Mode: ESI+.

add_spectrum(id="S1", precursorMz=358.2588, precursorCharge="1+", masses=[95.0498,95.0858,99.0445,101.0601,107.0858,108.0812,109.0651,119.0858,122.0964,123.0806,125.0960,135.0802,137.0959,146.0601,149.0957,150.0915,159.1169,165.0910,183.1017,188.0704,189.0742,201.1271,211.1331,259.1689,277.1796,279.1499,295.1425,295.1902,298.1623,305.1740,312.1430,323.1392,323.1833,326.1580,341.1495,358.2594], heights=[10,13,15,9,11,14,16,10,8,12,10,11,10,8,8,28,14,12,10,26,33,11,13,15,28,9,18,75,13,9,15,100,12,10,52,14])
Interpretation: Tentative composition C19H36NO5+. (p = 0.54). Observed at 2.0 min.
Fragment ions: 358.2594 = C19H36NO5+ precursor; 295.1902 = C17H27O4+ loss of C2H9NO; 277.1796 = C17H25O3+ loss of C2H11NO2; 259.1689 = C17H23O2+ loss of C2H13NO3; 211.1331 = C12H19O3+; 183.1017 = C10H15O3+; 165.0910 = C10H13O2+; 159.1169 = C12H15+; 150.0915 = C9H12NO+; 149.0957 = C10H13O+; 146.0601 = C9H8NO+; 137.0959 = C9H13O+; 135.0802 = C9H11O+; 125.0960 = C8H13O+; 123.0806 = C8H11O+; 122.0964 = C8H12N+; 119.0858 = C9H11+; 109.0651 = C7H9O+; 108.0812 = C7H10N+; 107.0858 = C8H11+; 101.0601 = C5H9O2+; 99.0445 = C5H7O2+; 95.0858 = C7H11+; 95.0498 = C6H7O+

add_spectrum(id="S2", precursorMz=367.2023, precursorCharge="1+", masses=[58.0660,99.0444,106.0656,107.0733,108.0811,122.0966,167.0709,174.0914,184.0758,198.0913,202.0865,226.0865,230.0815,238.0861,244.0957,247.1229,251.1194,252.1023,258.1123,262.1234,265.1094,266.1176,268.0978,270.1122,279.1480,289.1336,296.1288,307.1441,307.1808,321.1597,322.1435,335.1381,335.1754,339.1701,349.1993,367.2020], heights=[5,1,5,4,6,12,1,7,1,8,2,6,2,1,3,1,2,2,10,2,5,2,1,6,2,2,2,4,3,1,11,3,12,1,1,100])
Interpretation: Tentatively 16-methoxy-tabersonine, CCC12C=CCN3CCC4(C(=C(C(=O)OC)C1)Nc1cc(OC)ccc14)C32 (C22H26N2O3, [M+H]+). (p = 0.63). Observed at 2.1 min.
Structure candidates for C22H26N2O3 [M+H]+, most likely first: 16-methoxy-tabersonine, CCC12C=CCN3CCC4(C(=C(C(=O)OC)C1)Nc1cc(OC)ccc14)C32: 63%; Melodinine N, CCC12C=CCN3CCC4(C(=C(C(=O)OC)C1)Nc1cc(O)c(C)cc14)C32: 5%; none of these: 32%
Fragment ions: 367.2020 = C22H27N2O3+ precursor; 339.1701 = C20H23N2O3+ loss of C2H4; 335.1754 = C21H23N2O2+ loss of CH4O; 322.1435 = C20H20NO3+ loss of C2H7N; 321.1597 = C20H21N2O2+ loss of C2H6O; 307.1808 = C20H23N2O+ loss of C2H4O2; 307.1441 = C19H19N2O2+ loss of C3H8O; 296.1288 = C18H18NO3+ loss of C4H9N; 289.1336 = C19H17N2O+ loss of C3H10O2; 270.1122 = C16H16NO3+ loss of C6H11N; 268.0978 = C16H14NO3+ loss of C6H13N; 266.1176 = C17H16NO2+; 265.1094 = C17H15NO2+•; 262.1234 = C18H16NO+; 258.1123 = C15H16NO3+; 252.1023 = C16H14NO2+; 251.1194 = C16H15N2O+; 247.1229 = C17H15N2+; 238.0861 = C15H12NO2+; 230.0815 = C13H12NO3+; 226.0865 = C14H12NO2+; 202.0865 = C12H12NO2+; 198.0913 = C13H12NO+; 184.0758 = C12H10NO+; 174.0914 = C11H12NO+; 167.0709 = C9H11O3+; 122.0966 = C8H12N+; 108.0811 = C7H10N+; 107.0733 = C7H9N+•; 106.0656 = C7H8N+; 99.0444 = C5H7O2+; 58.0660 = C3H8N+

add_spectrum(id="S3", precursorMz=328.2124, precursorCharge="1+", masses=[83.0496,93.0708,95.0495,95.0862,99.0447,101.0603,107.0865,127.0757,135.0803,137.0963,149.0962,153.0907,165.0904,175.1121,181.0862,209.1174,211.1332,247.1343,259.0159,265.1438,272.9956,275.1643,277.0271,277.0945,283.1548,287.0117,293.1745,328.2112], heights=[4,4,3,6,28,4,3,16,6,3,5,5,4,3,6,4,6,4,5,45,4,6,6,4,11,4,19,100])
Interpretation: Tentative composition C17H30NO5+. (p = 0.83). Observed at 2.3 min.
Fragment ions: 328.2112 = C17H30NO5+ precursor; 293.1745 = C17H25O4+ loss of H2O + NH3; 283.1548 = C15H23O5+ loss of C2H7N; 275.1643 = C17H23O3+ loss of 2 H2O + NH3; 265.1438 = C15H21O4+ loss of C2H9NO; 247.1343 = C15H19O3+ loss of C2H11NO2; 211.1332 = C12H19O3+; 209.1174 = C12H17O3+; 181.0862 = C10H13O3+; 175.1121 = C12H15O+; 153.0907 = C9H13O2+; 149.0962 = C10H13O+; 137.0963 = C9H13O+; 135.0803 = C9H11O+; 127.0757 = C7H11O2+; 107.0865 = C8H11+; 101.0603 = C5H9O2+; 99.0447 = C5H7O2+; 95.0862 = C7H11+; 95.0495 = C6H7O+; 93.0708 = C7H9+; 83.0496 = C5H7O+

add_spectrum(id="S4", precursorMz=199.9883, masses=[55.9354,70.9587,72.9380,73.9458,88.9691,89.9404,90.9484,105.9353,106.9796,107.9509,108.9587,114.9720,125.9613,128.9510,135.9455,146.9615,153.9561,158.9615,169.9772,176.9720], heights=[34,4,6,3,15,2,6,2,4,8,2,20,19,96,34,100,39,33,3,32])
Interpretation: Reads as inorganic or metal-containing ion. (p = 0.80). Observed at 2.7 min.

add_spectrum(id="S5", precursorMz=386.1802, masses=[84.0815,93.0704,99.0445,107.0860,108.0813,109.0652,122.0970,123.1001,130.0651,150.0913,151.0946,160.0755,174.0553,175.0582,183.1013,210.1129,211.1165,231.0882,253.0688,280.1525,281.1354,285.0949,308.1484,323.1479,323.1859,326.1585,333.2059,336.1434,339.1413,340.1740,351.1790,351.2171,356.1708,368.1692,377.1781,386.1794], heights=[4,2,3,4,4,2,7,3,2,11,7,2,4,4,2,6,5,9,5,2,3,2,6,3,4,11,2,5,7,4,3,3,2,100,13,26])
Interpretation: Ion formula C21H25N2O5+; adduct and structure open. What was isolated is the M+1 isotope of that ion. Observed at 2.2 min.

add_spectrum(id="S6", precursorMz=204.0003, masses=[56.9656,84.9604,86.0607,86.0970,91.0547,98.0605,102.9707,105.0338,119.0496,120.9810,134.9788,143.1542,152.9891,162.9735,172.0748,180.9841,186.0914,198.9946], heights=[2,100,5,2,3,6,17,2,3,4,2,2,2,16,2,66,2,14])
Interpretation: Reads as inorganic or metal-containing ion. (p = 0.80). Observed at 1.9 min.

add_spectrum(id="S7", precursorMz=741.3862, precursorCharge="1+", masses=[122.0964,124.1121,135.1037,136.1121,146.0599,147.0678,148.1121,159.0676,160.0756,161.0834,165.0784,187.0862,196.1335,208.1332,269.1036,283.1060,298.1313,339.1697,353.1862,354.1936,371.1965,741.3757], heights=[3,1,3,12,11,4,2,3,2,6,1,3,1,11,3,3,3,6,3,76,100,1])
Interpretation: Ion C42H53N4O8+, likely [2M+H]+ of C21H26N2O4; structure open. This ion alone may not settle the call. (p = 0.84). Observed at 1.8 min.
Fragment ions: 371.1965 = C21H27N2O4+; 354.1936 = C18H28NO6+; 339.1697 = C20H23N2O3+; 208.1332 = C12H18NO2+; 161.0834 = C8H9N4+; 146.0599 = C9H8NO+; 136.1121 = C9H14N+

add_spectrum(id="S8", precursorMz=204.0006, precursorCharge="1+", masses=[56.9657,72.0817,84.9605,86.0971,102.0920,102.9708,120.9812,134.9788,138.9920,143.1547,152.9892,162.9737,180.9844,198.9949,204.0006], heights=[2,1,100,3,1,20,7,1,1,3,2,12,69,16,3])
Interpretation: Reads as inorganic or metal-containing ion. (p = 0.80). Observed at 2.7 min.

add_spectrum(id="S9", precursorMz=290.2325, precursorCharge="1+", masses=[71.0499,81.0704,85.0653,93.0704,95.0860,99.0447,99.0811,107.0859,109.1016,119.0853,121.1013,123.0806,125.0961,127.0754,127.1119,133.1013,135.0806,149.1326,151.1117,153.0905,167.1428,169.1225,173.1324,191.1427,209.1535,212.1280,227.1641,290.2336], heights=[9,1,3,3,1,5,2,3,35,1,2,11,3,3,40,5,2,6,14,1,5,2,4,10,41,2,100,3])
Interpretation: Tentative composition C15H32NO4+. (p = 0.85). Observed at 1.8 min.
Fragment ions: 290.2336 = C15H32NO4+ precursor; 227.1641 = C13H23O3+ loss of C2H9NO; 209.1535 = C13H21O2+ loss of C2H11NO2; 191.1427 = C13H19O+ loss of C2H13NO3; 151.1117 = C10H15O+; 149.1326 = C11H17+; 133.1013 = C10H13+; 127.1119 = C8H15O+; 123.0806 = C8H11O+; 109.1016 = C8H13+; 99.0447 = C5H7O2+; 71.0499 = C4H7O+

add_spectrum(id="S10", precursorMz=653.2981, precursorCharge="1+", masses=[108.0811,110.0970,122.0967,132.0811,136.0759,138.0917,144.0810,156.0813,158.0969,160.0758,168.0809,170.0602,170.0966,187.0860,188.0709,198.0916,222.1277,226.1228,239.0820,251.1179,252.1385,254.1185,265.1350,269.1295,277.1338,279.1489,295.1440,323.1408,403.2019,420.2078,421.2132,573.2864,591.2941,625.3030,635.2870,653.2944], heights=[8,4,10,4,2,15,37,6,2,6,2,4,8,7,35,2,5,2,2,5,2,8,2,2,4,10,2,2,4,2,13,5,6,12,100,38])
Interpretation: Ion C37H41N4O7+, likely [M+H]+ of C37H40N4O7; structure open. Likely class: Tetrapyrroles and derivatives. (p = 0.76). Observed at 2.5 min.
Fragment ions: 653.2944 = C37H41N4O7+ precursor; 635.2870 = C37H39N4O6+ loss of H2O; 625.3030 = C36H41N4O6+ loss of CO; 421.2132 = C25H29N2O4+; 403.2019 = C25H27N2O3+; 279.1489 = C18H19N2O+; 277.1338 = C18H17N2O+; 254.1185 = C16H16NO2+; 251.1179 = C16H15N2O+; 222.1277 = C16H16N+; 188.0709 = C11H10NO2+; 170.0966 = C12H12N+; 170.0602 = C11H8NO+; 160.0758 = C10H10NO+; 156.0813 = C11H10N+; 144.0810 = C10H10N+; 138.0917 = C8H12NO+; 122.0967 = C8H12N+; 108.0811 = C7H10N+

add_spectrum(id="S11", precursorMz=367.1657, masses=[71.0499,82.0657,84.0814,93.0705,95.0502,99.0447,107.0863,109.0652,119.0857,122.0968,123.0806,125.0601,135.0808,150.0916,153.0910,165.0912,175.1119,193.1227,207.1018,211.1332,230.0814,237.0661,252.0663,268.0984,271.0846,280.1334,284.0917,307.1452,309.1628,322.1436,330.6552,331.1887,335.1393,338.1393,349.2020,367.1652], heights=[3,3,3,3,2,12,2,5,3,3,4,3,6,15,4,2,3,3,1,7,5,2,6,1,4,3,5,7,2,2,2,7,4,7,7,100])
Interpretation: Tentative composition C21H23N2O4+. (p = 0.59). Observed at 2.2 min.
Fragment ions: 367.1652 = C21H23N2O4+ precursor; 338.1393 = C20H20NO4+ loss of CH3N; 335.1393 = C20H19N2O3+ loss of CH4O; 322.1436 = C20H20NO3+ loss of CH3NO; 307.1452 = C19H19N2O2+ loss of C2H4O2; 284.0917 = C16H14NO4+ loss of C5H9N; 280.1334 = C18H18NO2+ loss of C3H5NO2; 271.0846 = C15H13NO4+•; 268.0984 = C16H14NO3+ loss of C5H9NO; 252.0663 = C15H10NO3+; 237.0661 = C14H9N2O2+; 230.0814 = C13H12NO3+; 207.1018 = C12H15O3+; 193.1227 = C12H17O2+; 175.1119 = C12H15O+; 165.0912 = C10H13O2+; 153.0910 = C9H13O2+; 150.0916 = C9H12NO+; 135.0808 = C9H11O+; 125.0601 = C7H9O2+; 123.0806 = C8H11O+; 122.0968 = C8H12N+; 119.0857 = C9H11+; 109.0652 = C7H9O+; 107.0863 = C8H11+; 99.0447 = C5H7O2+; 95.0502 = C6H7O+; 93.0705 = C7H9+; 84.0814 = C5H10N+; 82.0657 = C5H8N+; 71.0499 = C4H7O+

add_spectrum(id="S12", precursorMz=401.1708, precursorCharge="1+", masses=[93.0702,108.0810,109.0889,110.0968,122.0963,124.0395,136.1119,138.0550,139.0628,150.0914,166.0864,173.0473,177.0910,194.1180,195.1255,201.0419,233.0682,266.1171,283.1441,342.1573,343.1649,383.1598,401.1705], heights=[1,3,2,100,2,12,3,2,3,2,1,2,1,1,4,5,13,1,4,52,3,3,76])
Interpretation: Tentative composition C21H25N2O6+. (p = 0.72). Observed at 2.0 min.
Fragment ions: 401.1705 = C21H25N2O6+ precursor; 342.1573 = C19H22N2O4+•; 283.1441 = C17H19N2O2+; 233.0682 = C12H11NO4+•; 124.0395 = C6H6NO2+; 110.0968 = C7H12N+

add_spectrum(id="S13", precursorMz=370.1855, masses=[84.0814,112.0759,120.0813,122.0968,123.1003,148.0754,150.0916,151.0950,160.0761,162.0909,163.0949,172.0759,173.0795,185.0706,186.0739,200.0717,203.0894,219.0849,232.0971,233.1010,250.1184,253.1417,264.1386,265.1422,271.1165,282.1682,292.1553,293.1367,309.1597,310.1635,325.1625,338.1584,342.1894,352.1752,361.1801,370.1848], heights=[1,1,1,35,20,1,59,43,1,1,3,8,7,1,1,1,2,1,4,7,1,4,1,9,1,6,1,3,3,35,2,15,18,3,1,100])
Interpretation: Ion formula C21H25N2O4+; adduct and structure open. What was isolated is the M+1 isotope of that ion. Observed at 2.2 min.

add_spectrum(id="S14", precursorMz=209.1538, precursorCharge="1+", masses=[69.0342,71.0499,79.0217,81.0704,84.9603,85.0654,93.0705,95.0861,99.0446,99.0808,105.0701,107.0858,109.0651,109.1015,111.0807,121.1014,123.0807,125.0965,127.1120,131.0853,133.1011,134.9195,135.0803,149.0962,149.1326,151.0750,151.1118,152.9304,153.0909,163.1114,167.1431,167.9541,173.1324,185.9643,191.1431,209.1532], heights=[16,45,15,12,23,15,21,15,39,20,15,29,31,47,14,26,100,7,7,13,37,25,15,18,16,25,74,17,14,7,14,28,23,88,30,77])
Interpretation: Ion C13H21O2+, likely [M+H]+ of C13H20O2; structure open. (p = 0.77). Observed at 1.8 min.
Structure candidates for C13H20O2 [M+H]+, most likely first: CC(=O)C=CC12OC1(C)CCCC2(C)C: 11%; 3,5,5-trimethyl-4-(3-oxobutyl)cyclohex-2-en-1-one, CC(=O)CCC1C(C)=CC(=O)CC1(C)C: 9%; none of these: 80%
Fragment ions: 209.1532 = C13H21O2+ precursor; 191.1431 = C13H19O+ loss of H2O; 173.1324 = C13H17+ loss of 2 H2O; 167.1431 = C11H19O+ loss of C2H2O; 163.1114 = C11H15O+ loss of C2H6O; 153.0909 = C9H13O2+ loss of C4H8; 151.1118 = C10H15O+ loss of C3H6O; 151.0750 = C9H11O2+ loss of C4H10; 149.1326 = C11H17+ loss of C2H4O2; 149.0962 = C10H13O+ loss of C3H8O; 135.0803 = C9H11O+ loss of C4H10O; 133.1011 = C10H13+ loss of C3H8O2; 131.0853 = C10H11+ loss of C3H10O2; 127.1120 = C8H15O+ loss of C5H6O; 125.0965 = C8H13O+ loss of C5H8O; 123.0807 = C8H11O+ loss of C5H10O; 121.1014 = C9H13+ loss of C4H8O2; 111.0807 = C7H11O+ loss of C6H10O; 109.1015 = C8H13+; 109.0651 = C7H9O+; 107.0858 = C8H11+; 105.0701 = C8H9+; 99.0808 = C6H11O+; 99.0446 = C5H7O2+; 95.0861 = C7H11+; 93.0705 = C7H9+; 85.0654 = C5H9O+; 81.0704 = C6H9+; 71.0499 = C4H7O+; 69.0342 = C4H5O+

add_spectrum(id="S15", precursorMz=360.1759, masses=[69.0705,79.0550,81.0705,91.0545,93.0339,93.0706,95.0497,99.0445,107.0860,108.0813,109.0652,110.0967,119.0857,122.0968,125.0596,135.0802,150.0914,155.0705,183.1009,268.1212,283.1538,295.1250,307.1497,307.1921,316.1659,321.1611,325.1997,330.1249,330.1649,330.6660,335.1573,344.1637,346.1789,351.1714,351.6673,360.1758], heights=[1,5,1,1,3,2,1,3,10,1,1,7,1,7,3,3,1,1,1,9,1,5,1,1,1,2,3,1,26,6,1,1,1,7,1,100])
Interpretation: Neutral losses: CH2O to 330.1649. Fragments with one fitting formula: 122.0968 C8H12N+, 110.0967 C7H12N+, 109.0652 C7H9O+, 107.0860 C8H11+, 99.0445 C5H7O2+, 93.0706 C7H9+, 93.0339 C6H5O+, 91.0545 C7H7+, 79.0550 C6H7+. Observed at 2.7 min.

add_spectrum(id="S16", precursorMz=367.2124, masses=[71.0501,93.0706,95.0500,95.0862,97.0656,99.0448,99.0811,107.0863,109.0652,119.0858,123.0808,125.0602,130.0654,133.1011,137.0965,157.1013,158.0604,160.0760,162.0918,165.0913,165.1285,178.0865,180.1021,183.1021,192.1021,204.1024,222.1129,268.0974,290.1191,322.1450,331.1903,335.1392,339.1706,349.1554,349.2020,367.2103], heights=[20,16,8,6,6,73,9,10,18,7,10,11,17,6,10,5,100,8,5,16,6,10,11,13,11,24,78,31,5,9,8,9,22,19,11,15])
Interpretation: Neutral losses: H2O to 349.2020. Formula candidates: C21H27N4O2+ (score 0.63, explains 87%). Top candidate: [M+H]+ of C21H26N4O2. If C21H27N4O2+: fragment formulas: 349.2020 C21H25N4O+, 204.1024 C12H14NO2+, 192.1021 C11H14NO2+, 180.1021 C10H14NO2+, 178.0865 C10H12NO2+, 165.1285 C11H17O+, 165.0913 C10H13O2+, 162.0918 C10H12NO+, 160.0760 C10H10NO+, 158.0604 C10H8NO+, 157.1013 C12H13+, 137.0965 C9H13O+, 133.1011 C10H13+, 130.0654 C9H8N+, 125.0602 C7H9O2+, 123.0808 C8H11O+, 119.0858 C9H11+, 109.0652 C7H9O+, 107.0863 C8H11+, 99.0811 C6H11O+, 99.0448 C5H7O2+, 97.0656 C6H9O+, 95.0862 C7H11+, 95.0500 C6H7O+, 93.0706 C7H9+, 71.0501 C4H7O+. Observed at 2.4 min.

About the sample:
Organism: Tabernaemontana bovina
MS platform: Q Exactive
Material: leaves
Extract: ethyl acetate (100%)
Method: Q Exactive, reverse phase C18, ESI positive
Title: sdiv ecometabolomics toydataset
MassIVE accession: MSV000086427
